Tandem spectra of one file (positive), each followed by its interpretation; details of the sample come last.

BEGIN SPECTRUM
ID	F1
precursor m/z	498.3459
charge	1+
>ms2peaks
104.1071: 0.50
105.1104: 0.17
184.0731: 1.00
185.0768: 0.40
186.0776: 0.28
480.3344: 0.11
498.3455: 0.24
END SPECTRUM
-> Tentative composition C24H51NO7P+. The selected precursor is its M+2 isotope peak. Estimated probability 0.77. Observed at 17.1 min.

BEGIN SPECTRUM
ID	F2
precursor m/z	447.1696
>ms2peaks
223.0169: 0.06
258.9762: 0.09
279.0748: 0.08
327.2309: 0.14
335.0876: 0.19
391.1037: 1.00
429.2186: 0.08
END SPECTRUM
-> Tentative composition C21H27N4O5S+. A better scan would help confirm this. Observed at 15.9 min.

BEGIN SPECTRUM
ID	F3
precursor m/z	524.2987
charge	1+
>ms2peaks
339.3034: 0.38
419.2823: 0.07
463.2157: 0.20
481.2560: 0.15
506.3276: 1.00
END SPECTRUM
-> The ion is C24H47NO9P+. A better scan would help confirm this. Much of the strong signal is not assigned to this ion. Observed at 15.9 min.

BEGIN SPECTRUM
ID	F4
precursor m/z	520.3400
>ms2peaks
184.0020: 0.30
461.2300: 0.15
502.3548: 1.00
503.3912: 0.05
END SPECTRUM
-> The ion is C26H51NO7P+. A better scan would help confirm this. Much of the strong signal is not assigned to this ion. Observed at 17.1 min.

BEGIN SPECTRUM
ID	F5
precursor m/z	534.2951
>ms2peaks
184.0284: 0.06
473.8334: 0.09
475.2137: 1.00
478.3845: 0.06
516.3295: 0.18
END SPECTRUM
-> Tentative composition C24H50KNO7P+. A better scan would help confirm this. Observed at 17.2 min.

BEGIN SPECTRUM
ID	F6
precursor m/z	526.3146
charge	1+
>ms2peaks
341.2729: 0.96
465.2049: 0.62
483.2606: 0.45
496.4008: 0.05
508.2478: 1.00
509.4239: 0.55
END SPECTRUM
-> The ion is C24H49NO9P+. A better scan would help confirm this. Much of the strong signal is not assigned to this ion. Observed at 17.1 min.

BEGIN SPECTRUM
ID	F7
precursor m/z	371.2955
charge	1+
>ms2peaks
95.0856: 0.03 C7H11+
109.1013: 0.04 C8H13+
111.0441: 0.03 C6H7O2+
115.0754: 0.03 C6H11O2+
116.9681: 0.03
121.1012: 0.04 C9H13+
129.0547: 0.03
135.1168: 0.07 C10H15+
147.1167: 0.04 C11H15+
149.1324: 0.06 C11H17+
161.1323: 0.05 C12H17+
163.1480: 0.03 C12H19+
175.1480: 0.04 C13H19+ (loss of C12H20O2)
189.1637: 0.03 C14H21+ (loss of C11H18O2)
195.0358: 0.14
195.1378: 0.02 C12H19O2+ (loss of C13H20)
201.1636: 0.04 C15H21+ (loss of C10H18O2)
203.1429: 0.02 C14H19O+ (loss of C11H20O)
203.1792: 0.04 C15H23+ (loss of C10H16O2)
209.1534: 0.03 C13H21O2+ (loss of C12H18)
211.1479: 0.03 C16H19+ (loss of C9H20O2)
215.1792: 0.07 C16H23+ (loss of C9H16O2)
221.1535: 0.02 C14H21O2+ (loss of C11H18)
229.1585: 0.04 C16H21O+ (loss of C9H18O)
229.1948: 0.05 C17H25+ (loss of C8H14O2)
235.1689: 0.09 C15H23O2+ (loss of C10H16)
243.2105: 0.04 C18H27+ (loss of C7H12O2)
249.1847: 0.05 C16H25O2+ (loss of C9H14)
261.1846: 0.11 C17H25O2+ (loss of C8H14)
263.2004: 0.03 C17H27O2+ (loss of C8H12)
275.2004: 0.06 C18H27O2+ (loss of C7H12)
289.2161: 0.06 C19H29O2+ (loss of C6H10)
297.2578: 0.02 C22H33+ (loss of C3H6O2)
321.2570: 0.05 C24H33+ (loss of CH6O2)
339.2682: 0.09 C24H35O+ (loss of CH4O)
371.2942: 1.00 C25H39O2+ precursor
END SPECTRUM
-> The ion is C25H39O2+. Estimated probability 0.96. Observed at 16.9 min.

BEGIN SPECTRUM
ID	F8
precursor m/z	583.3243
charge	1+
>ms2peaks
95.0855: 0.07 C7H11+
97.1002: 0.04 C7H13+
98.9839: 0.13 H4O4P+
104.1068: 0.06
109.1012: 0.04 C8H13+
132.9605: 0.04
155.0102: 1.00 C3H8O5P+
219.1748: 0.06 C15H23O+
267.2657: 0.05
317.0636: 0.06 C9H18O10P+
341.3042: 0.61 C21H41O3+
END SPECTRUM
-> A weak lead: LPI 18:0, C27H53O12P, [M+H-H2O]+. Estimated probability 0.61. Observed at 17.0 min.

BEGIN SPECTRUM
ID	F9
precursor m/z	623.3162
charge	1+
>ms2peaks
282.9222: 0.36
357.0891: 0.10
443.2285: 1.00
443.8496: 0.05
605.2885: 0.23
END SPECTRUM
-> The ion is C27H53NaO12P+. A better scan would help confirm this. Observed at 16.7 min.

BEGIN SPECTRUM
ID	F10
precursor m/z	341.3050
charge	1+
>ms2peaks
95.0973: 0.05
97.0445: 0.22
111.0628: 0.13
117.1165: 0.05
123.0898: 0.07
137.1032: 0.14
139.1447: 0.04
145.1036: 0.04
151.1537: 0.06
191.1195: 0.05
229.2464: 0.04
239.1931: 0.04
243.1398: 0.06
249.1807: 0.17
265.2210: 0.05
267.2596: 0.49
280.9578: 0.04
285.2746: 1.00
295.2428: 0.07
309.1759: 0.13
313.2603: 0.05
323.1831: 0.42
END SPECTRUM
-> The ion is C21H41O3+. A better scan would help confirm this. Observed at 16.5 min.

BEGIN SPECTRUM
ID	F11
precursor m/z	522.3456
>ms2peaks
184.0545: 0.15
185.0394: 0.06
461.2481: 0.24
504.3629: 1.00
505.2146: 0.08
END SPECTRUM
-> Tentative composition C26H51NO7P+. The selected precursor is its M+2 isotope peak. Observed at 15.9 min.

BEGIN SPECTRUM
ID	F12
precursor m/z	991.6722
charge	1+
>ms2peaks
478.3358: 0.16
496.3367: 1.00
510.3690: 0.06 C29H53NO4P+
599.4288: 0.38
END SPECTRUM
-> The ion is C48H101N2O14P2+. A better scan would help confirm this. Estimated probability 0.97. Observed at 17.2 min.

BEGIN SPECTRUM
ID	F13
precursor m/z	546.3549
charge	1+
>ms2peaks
183.9988: 0.18
185.0159: 0.04
528.3846: 0.12
529.3274: 1.00 C28H50O7P+ (loss of NH3)
530.3687: 0.12
END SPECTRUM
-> The ion is C28H53NO7P+. A better scan would help confirm this. Estimated probability 0.98. Observed at 16.6 min.

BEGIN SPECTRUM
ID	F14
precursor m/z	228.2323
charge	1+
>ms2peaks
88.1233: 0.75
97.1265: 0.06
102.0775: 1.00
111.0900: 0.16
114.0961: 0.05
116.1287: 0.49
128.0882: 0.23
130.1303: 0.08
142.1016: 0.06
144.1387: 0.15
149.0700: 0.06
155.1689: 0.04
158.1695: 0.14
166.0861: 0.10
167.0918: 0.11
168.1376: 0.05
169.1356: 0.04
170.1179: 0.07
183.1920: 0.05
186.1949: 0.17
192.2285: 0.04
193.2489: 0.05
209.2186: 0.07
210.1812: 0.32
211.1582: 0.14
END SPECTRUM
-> Tentative composition C14H30NO+. Observed at 16.7 min.

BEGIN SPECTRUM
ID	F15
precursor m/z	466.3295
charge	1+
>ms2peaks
104.1070: 0.27 C5H14NO+
124.9998: 0.02 C2H6O4P+
181.0260: 0.07 C5H10O5P+
184.0731: 0.12 C5H15NO4P+
240.0992: 0.10 C8H19NO5P+
325.2734: 0.16 C20H37O3+ (loss of C3H12NO3P)
466.3286: 1.00 C23H49NO6P+ precursor
END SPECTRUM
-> C23H49NO6P+; most likely C23H48NO6P as [M+H]+. No structure assigned. Estimated probability 0.98. Observed at 15.7 min.

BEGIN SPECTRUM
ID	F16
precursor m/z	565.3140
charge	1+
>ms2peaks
95.0856: 0.08 C7H11+
97.1013: 0.05 C7H13+
98.9842: 0.13 H4O4P+
109.0285: 0.05 C6H5O2+
109.1013: 0.07 C8H13+
155.0103: 0.77 C3H8O5P+
225.0156: 0.11 C6H10O7P+
267.2680: 0.05 C18H35O+
341.3047: 1.00 C21H41O3+
427.3387: 0.79
END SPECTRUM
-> Tentative composition C27H50O10P+. Estimated probability 0.89. Observed at 16.7 min.

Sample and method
Organism or sample type: Homo sapiens
MS platform: LTQ Orbitrap Velos
Treatment: mock infection
Strain: Calu-3
Extract: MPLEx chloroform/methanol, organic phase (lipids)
Material: cultured lung cells, lipid extract
Time: 36 h
Method: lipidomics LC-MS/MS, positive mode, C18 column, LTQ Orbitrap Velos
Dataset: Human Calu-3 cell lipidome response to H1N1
